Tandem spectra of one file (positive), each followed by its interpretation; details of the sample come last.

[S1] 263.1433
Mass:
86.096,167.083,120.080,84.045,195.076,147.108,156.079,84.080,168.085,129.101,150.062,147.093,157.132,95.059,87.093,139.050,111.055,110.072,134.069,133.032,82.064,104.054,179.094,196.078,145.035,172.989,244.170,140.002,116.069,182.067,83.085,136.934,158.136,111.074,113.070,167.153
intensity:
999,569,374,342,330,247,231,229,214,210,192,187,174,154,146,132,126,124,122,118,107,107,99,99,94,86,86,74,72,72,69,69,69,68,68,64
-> C11H23N2O3S+; most likely C11H22N2O3S as [M+H]+. No structure assigned. A better scan would help confirm this. Confidence 0.85. Elutes at 128 s.
Peak formulas, by exact mass: 82.064 = C5H8N+ (C6H15NO3S lost); 83.085 = C6H11+ (C5H12N2O3S lost); 84.045 = C4H6NO+ (C7H17NO2S lost); 84.080 = C5H10N+ (C6H13NO3S lost); 86.096 = C5H12N+ (C6H11NO3S lost); 95.059 = C5H7N2+ (C6H16O3S lost); 111.055 = C5H7N2O+ (C6H16O2S lost); 113.070 = C5H9N2O+ (C6H14O2S lost); 120.080 = C8H10N+ (C3H13NO3S lost); 129.101 = C6H13N2O+ (C5H10O2S lost); 133.032 = C5H9O2S+ (C6H14N2O lost); 139.050 = C6H7N2O2+ (C5H16OS lost); 167.153 = C10H19N2+ (CH4O3S lost)

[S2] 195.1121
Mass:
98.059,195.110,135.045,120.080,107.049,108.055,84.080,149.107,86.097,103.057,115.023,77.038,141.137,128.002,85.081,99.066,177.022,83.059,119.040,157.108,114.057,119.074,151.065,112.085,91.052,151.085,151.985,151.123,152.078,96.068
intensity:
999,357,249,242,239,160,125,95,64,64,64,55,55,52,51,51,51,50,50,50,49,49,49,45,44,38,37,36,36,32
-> Ion formula probably C10H15N2O2+. Confidence 0.57. Elutes at 128 s.
Peak formulas, by exact mass: 77.038 = C6H5+ (C4H10N2O2 lost); 84.080 = C5H10N+ (C5H5NO2 lost); 86.097 = C5H12N+ (C5H3NO2 lost); 98.059 = C5H8NO+ (C5H7NO lost); 107.049 = C7H7O+ (C3H8N2O lost); 120.080 = C8H10N+ (C2H5NO2 lost); 149.107 = C9H13N2+ (CH2O2 lost)

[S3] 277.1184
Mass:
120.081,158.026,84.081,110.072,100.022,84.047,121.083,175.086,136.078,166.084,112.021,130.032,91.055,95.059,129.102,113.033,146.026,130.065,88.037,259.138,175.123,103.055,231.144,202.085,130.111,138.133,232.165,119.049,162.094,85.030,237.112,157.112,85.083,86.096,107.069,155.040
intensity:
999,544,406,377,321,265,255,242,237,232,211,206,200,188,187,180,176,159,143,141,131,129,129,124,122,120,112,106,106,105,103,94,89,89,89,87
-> C14H17N2O4+; most likely C14H16N2O4 as [M+H]+. No structure assigned. Elutes at 131 s.

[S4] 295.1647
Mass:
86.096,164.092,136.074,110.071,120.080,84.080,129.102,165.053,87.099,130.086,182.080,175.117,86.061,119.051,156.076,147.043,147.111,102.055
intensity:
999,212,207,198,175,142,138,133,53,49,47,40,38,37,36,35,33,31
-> Tentatively H-Leu-Tyr-OH, CC(C)CC(N)C(=O)NC(Cc1ccc(O)cc1)C(=O)O or a related isomer (C15H22N2O4, [M+H]+). Likely class: Carboxylic acids and derivatives. Confidence 0.54. Elutes at 136 s.
Peak formulas, by exact mass: 84.080 = C5H10N+; 86.096 = C5H12N+; 120.080 = C8H10N+ (C7H13NO4 lost); 129.102 = C6H13N2O+ (C9H10O3 lost); 130.086 = C6H12NO2+ (C9H11NO2 lost); 164.092 = C6H14NO4+ (C9H9N lost); 182.080 = C9H12NO3+ (C6H11NO lost)
Candidates for C15H22N2O4 [M+H]+, with the chance of each: H-Leu-Tyr-OH, CC(C)CC(N)C(=O)NC(Cc1ccc(O)cc1)C(=O)O (0.54); Ile-Tyr, CCC(C)C(N)C(=O)NC(Cc1ccc(O)cc1)C(=O)O (0.09); something else (0.37)

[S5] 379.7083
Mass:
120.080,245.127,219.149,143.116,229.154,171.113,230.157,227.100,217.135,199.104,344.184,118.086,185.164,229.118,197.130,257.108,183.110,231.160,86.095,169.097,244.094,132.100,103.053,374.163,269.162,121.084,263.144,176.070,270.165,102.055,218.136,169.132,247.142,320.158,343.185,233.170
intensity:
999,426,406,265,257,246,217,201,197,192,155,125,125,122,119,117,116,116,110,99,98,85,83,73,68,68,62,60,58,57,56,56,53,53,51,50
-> Small ions: 120.080 C8H10N+, 118.086 C5H12NO2+, 102.055 C4H8NO2+, 86.095 C5H12N+. Elutes at 167 s.

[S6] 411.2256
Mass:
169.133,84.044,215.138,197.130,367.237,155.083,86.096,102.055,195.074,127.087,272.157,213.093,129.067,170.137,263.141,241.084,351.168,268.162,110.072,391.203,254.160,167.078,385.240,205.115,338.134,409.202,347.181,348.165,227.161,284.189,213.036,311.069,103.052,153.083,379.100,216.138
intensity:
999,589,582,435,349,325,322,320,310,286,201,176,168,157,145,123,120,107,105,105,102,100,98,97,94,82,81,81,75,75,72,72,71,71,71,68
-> Ion formula probably C19H31N4O6+. A better scan would help confirm this. Confidence 0.77. Elutes at 176 s.
Peak formulas, by exact mass: 84.044 = C4H6NO+; 86.096 = C5H12N+; 102.055 = C4H8NO2+; 127.087 = C6H11N2O+; 169.133 = C9H17N2O+; 215.138 = C10H19N2O3+ (C9H12N2O3 lost); 254.160 = C10H24NO6+ (C9H7N3 lost); 263.141 = C17H17N3+•; 338.134 = C15H20N3O6+ (C4H11N lost); 351.168 = C18H25NO6+•

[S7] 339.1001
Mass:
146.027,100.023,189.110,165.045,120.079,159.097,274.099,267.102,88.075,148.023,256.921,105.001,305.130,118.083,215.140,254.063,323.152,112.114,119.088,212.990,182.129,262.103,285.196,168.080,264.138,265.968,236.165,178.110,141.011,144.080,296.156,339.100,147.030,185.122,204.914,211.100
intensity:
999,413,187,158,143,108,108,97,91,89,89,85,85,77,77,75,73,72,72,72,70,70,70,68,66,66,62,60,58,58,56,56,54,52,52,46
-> C15H19N2O5S+; most likely C15H18N2O5S as [M+H]+. No structure assigned. A better scan would help confirm this. Confidence 0.74. Elutes at 177 s.
Peak formulas, by exact mass: 88.075 = C4H10NO+; 141.011 = C5H5N2OS+ (C10H14O4 lost); 144.080 = C10H10N+ (C5H9NO5S lost); 146.027 = C5H8NO2S+ (C10H11NO3 lost); 148.023 = C4H6NO5+ (C11H13NS lost); 168.080 = C12H10N+ (C3H9NO5S lost); 339.100 = precursor

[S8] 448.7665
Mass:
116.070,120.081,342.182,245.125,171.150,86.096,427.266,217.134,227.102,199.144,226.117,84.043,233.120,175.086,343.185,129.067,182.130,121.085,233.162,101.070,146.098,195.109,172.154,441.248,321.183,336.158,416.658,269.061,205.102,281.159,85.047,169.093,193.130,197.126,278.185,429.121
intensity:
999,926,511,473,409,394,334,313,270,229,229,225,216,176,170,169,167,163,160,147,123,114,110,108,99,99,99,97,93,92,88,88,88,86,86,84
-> Small ions: 120.081 C8H10N+, 116.070 C5H10NO2+, 101.070 C4H9N2O+, 86.096 C5H12N+. Elutes at 177 s.

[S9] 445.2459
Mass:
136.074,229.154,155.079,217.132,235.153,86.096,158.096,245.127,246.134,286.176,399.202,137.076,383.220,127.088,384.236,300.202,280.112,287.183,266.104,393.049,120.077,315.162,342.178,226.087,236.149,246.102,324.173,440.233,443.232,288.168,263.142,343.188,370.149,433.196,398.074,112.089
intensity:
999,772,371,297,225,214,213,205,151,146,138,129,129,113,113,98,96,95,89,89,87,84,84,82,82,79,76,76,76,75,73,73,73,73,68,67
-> Neutral losses: C2H6O to 399.202. Small ions: 158.096 C11H12N+, 86.096 C5H12N+. Elutes at 186 s.

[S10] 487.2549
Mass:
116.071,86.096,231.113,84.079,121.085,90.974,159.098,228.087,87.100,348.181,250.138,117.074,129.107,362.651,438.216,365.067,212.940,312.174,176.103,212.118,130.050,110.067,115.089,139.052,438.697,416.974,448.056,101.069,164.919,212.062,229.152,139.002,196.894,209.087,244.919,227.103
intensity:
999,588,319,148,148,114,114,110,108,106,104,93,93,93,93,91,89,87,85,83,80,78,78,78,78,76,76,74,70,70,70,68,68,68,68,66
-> Ion formula probably C25H35N4O6+. Confidence 0.58. Elutes at 196 s.
Peak formulas, by exact mass: 86.096 = C5H12N+; 116.071 = C5H10NO2+; 121.085 = C5H13O3+; 130.050 = C5H8NO3+; 176.103 = C6H14N3O3+; 209.087 = C5H13N4O5+; 212.118 = C13H14N3+; 227.103 = C10H15N2O4+; 228.087 = C10H14NO5+; 231.113 = C13H15N2O2+; 250.138 = C9H20N3O5+; 312.174 = C23H22N+ (C2H13N3O6 lost); 348.181 = C19H26NO5+ (C6H9N3O lost)

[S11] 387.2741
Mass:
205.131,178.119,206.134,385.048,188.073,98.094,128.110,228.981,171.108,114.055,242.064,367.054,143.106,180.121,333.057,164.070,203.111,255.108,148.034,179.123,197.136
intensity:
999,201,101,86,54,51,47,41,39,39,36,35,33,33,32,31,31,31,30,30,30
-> Ion formula probably C20H36N4NaO2+. A better scan would help confirm this. Confidence 0.75. Elutes at 205 s.
Peak formulas, by exact mass: 178.119 = C9H17NNaO+; 205.131 = C10H18N2NaO+ (C10H18N2O lost)

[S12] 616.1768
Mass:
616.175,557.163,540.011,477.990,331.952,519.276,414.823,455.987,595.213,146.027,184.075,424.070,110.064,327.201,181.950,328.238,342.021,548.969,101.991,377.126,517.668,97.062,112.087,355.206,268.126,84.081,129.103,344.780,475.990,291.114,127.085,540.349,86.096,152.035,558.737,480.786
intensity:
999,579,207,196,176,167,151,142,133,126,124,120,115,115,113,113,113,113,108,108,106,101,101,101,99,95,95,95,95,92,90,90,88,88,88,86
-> Small ions: 86.096 C5H12N+, 84.081 C5H10N+. Elutes at 225 s.

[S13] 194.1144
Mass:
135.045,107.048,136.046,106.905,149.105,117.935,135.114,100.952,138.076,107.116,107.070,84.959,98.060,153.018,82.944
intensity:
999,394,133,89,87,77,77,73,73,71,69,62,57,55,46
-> Small ions: 107.070 C4H11O3+, 98.060 C5H8NO+. Elutes at 248 s.

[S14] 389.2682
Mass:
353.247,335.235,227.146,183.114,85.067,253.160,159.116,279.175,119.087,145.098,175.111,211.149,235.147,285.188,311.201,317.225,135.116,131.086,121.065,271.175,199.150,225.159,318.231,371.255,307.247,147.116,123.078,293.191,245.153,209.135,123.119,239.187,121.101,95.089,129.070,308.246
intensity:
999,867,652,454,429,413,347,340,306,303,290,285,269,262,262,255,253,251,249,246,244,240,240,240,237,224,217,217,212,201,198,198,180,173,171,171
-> C24H37O4+; most likely C24H36O4 as [M+H]+. No structure assigned. Elutes at 263 s.

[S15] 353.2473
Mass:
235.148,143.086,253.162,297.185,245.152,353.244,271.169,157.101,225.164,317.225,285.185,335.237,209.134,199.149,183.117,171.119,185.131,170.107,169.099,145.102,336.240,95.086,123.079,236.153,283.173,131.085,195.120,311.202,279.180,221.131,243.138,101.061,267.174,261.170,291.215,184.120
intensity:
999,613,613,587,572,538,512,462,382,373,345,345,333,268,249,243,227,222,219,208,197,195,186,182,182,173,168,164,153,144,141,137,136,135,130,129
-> Neutral losses: H2O to 335.237, 2 H2O to 317.225, C4H8 to 297.185, C5H8 to 285.185. Small ions: 157.101 C12H13+, 145.102 C11H13+, 143.086 C11H11+, 131.085 C10H11+, 95.086 C7H11+. Elutes at 265 s.

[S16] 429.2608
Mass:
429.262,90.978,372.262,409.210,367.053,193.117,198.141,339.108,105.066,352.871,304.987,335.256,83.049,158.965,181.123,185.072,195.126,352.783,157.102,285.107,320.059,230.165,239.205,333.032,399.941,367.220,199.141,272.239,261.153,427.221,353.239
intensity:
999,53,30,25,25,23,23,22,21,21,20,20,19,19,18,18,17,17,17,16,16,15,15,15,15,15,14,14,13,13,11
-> Ion formula probably C24H38NaO5+. Elutes at 266 s.

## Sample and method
Source given for the study: multiple bacteria species
Acquired on: maXis
Extract: methanol
Material: bacterial culture
Time: 72 h anaerobic incubation
Medium: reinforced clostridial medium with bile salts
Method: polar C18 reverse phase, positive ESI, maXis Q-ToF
Strain: Bacteroides sp. 1_1_6
Study: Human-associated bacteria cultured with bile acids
